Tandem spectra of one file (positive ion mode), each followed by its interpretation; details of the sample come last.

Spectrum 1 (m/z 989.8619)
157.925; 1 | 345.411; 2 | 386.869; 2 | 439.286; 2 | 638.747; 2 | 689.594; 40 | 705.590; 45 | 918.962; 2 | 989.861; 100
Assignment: Ion formula probably C57H118N2O8P+. Retention 29.0 min.

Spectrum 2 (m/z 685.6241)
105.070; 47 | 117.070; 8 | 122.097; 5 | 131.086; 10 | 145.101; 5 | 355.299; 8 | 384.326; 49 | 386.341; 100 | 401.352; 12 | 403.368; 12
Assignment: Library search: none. Formula candidates: C42H86O4P+, score 0.18. By mass alone: 145.101 C11H13+, 131.086 C10H11+, 122.097 C8H12N+, 117.070 C9H9+, 105.070 C8H9+. Retention 29.0 min.

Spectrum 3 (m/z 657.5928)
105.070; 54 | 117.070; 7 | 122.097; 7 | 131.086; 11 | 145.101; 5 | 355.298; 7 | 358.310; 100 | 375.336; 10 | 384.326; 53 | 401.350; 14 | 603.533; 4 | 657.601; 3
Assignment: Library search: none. No confident formula. By mass alone: 131.086 C10H11+, 122.097 C8H12N+, 117.070 C9H9+, 105.070 C8H9+. Retention 29.0 min.

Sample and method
Organism: Homo sapiens
Instrument: Exactive (Thermo Scientific)
Material: hepatoma cells
Strain: HepG2
Extract: chloroform/methanol
Treatment: untreated control
Project: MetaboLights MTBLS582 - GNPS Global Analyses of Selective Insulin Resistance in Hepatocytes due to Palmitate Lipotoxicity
Keywords: Homo sapiens
Repository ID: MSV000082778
